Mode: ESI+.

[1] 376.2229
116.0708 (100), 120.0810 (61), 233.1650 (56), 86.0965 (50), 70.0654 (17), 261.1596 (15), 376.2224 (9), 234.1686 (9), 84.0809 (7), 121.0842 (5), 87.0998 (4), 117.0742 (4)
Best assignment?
Tentatively Leu-Phe-Pro, CC(C)CC(N)C(=O)NC(Cc1ccccc1)C(=O)N1CCCC1C(=O)O or a related isomer (C20H29N3O4, [M+H]+). (p = 0.52). RT = 158 s.
Chance of each structure for C20H29N3O4 [M+H]+: Leu-Phe-Pro, CC(C)CC(N)C(=O)NC(Cc1ccccc1)C(=O)N1CCCC1C(=O)O, p=0.25; Ile-Phe-Pro, CCC(C)C(N)C(=O)NC(Cc1ccccc1)C(=O)N1CCCC1C(=O)O, p=0.09; Phe-Leu-Pro, CC(C)CC(NC(=O)C(N)Cc1ccccc1)C(=O)N1CCCC1C(=O)O, p=0.04; Phe-Ile-Pro, CCC(C)C(NC(=O)C(N)Cc1ccccc1)C(=O)N1CCCC1C(=O)O, p=0.04; none of these, p=0.58
Peaks: 376.2224 precursor; 261.1596 C15H21N2O2+ (C5H9NO2 lost); 233.1650 C14H21N2O+ (C6H9NO3 lost); 120.0810 C8H10N+; 116.0708 C5H10NO2+; 86.0965 C5H12N+; 84.0809 C5H10N+; 70.0654 C4H8N+

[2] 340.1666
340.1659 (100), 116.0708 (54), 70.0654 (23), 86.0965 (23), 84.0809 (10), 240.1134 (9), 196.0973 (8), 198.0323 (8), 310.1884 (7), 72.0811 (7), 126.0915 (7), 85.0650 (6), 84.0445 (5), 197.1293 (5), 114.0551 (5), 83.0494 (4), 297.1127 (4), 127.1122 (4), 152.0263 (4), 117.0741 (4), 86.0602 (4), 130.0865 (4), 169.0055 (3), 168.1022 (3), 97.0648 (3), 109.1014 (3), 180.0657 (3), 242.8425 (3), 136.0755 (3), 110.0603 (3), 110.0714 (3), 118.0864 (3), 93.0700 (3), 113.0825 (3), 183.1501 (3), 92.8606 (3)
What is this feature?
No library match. Candidate ion formulas, none certain: C19H22N3O3+ 0.09. Low-mass fragments fit 168.1022 C9H14NO2+, 136.0755 C8H10NO+, 130.0865 C6H12NO2+, 127.1122 C8H15O+, 126.0915 C7H12NO+, 116.0708 C5H10NO2+, 114.0551 C5H8NO2+, 110.0714 C5H8N3+, 110.0603 C6H8NO+, 109.1014 C8H13+, 97.0648 C6H9O+, 86.0965 C5H12N+, 86.0602 C4H8NO+, 85.0650 C5H9O+, 84.0809 C5H10N+, 84.0445 C4H6NO+, 83.0494 C5H7O+, 72.0811 C4H10N+, 70.0654 C4H8N+. RT = 159 s

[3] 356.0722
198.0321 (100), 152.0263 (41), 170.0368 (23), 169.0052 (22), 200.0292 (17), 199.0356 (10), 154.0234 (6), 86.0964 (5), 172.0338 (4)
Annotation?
Likely formula C16H18ClNO4S ([M+H]+, ion C16H19ClNO4S+). Likely class: Carboxylic acids and derivatives. (p = 0.72). RT = 159 s.
Peaks: 200.0292 C9H11ClNS+ (C7H8O4 lost); 198.0321 C9H9ClNO2+ (C7H10O2S lost); 170.0368 C8H9ClNO+ (C8H10O3S lost); 169.0052 C8H6ClO2+ (C8H13NO2S lost); 152.0263 C8H7ClN+; 86.0964 C5H12N+

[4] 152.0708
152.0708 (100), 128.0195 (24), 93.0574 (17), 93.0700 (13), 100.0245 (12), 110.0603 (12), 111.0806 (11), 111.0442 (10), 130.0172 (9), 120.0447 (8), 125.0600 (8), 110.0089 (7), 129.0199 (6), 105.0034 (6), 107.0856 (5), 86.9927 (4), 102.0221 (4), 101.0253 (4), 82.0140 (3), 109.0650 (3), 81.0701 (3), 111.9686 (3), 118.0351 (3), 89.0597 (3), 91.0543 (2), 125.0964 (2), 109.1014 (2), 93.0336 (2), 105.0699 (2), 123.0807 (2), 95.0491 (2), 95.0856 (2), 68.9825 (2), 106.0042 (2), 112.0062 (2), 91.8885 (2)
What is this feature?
The ion is C8H10NO2+. RT = 160 s

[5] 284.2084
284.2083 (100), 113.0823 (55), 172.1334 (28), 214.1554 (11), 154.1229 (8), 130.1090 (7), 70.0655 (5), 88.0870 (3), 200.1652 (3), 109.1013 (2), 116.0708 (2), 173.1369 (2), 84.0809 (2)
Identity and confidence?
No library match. Candidate ion formulas, none certain: C13H26N5O2+ 0.40. Low-mass fragments fit 113.0823 C4H9N4+, 88.0870 C3H10N3+, 70.0655 C4H8N+. RT = 161 s

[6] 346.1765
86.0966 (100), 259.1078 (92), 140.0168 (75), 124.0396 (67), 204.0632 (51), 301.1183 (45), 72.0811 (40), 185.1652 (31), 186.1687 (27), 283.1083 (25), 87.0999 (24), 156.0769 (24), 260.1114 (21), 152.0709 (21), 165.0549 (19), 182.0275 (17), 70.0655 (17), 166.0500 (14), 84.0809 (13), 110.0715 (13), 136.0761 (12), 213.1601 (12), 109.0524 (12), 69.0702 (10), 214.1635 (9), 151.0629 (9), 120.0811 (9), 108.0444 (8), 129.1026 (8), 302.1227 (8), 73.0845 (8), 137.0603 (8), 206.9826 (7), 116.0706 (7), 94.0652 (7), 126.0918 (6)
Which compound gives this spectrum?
Ion formula probably C18H24N3O4+. Another ion of the same compound would help confirm this. (p = 0.54). RT = 161 s.
Peaks: 301.1183 C16H17N2O4+ (C2H7N lost); 283.1083 C16H15N2O3+ (C2H9NO lost); 259.1078 C14H15N2O3+ (C4H9NO lost); 166.0500 C8H8NO3+ (C10H16N2O lost); 165.0549 C9H9O3+ (C9H15N3O lost); 156.0769 C6H10N3O2+ (C12H14O2 lost); 152.0709 C8H10NO2+ (C10H14N2O2 lost); 137.0603 C8H9O2+; 136.0761 C8H10NO+; 129.1026 C6H13N2O+; 126.0918 C7H12NO+; 124.0396 C6H6NO2+; 120.0811 C8H10N+; 116.0706 C5H10NO2+; 110.0715 C5H8N3+; 109.0524 C6H7NO+•; 108.0444 C6H6NO+; 94.0652 C6H8N+; 86.0966 C5H12N+; 84.0809 C5H10N+; 72.0811 C4H10N+; 70.0655 C4H8N+; 69.0702 C5H9+

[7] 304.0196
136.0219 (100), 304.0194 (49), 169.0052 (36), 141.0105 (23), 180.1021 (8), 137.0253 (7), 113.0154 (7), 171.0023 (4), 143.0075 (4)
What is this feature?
Ion formula probably C15H11ClNO2S+. (p = 0.83). RT = 163 s.
Chance of each structure for C15H11ClNO2S [M]+: O=C(O)C(c1ccccc1Cl)[n+]1ccc2sccc2c1, p=0.14; none of these, p=0.86
Peaks: 304.0194 precursor; 169.0052 C8H6ClO2+ (C7H5NS lost); 141.0105 C7H6ClO+ (C8H5NOS lost); 136.0219 C7H6NS+ (C8H5ClO2 lost); 113.0154 C6H6Cl+ (C9H5NO2S lost)

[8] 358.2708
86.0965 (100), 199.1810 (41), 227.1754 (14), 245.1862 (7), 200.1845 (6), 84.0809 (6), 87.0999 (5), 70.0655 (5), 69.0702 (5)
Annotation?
Likely formula C18H35N3O4 ([M+H]+, ion C18H36N3O4+). (p = 0.95). RT = 170 s.
Chance of each structure for C18H35N3O4 [M+H]+: Leu-leu-leu, CC(C)CC(N)C(=O)NC(CC(C)C)C(=O)NC(CC(C)C)C(=O)O, p=0.15; Ile-Ile-Ile, CCC(C)C(N)C(=O)NC(C(=O)NC(C(=O)O)C(C)CC)C(C)CC, p=0.04; none of these, p=0.81
Peaks: 245.1862 C12H25N2O3+ (C6H11NO lost); 227.1754 C12H23N2O2+ (C6H13NO2 lost); 199.1810 C11H23N2O+ (C7H13NO3 lost); 86.0965 C5H12N+; 84.0809 C5H10N+; 70.0655 C4H8N+; 69.0702 C5H9+
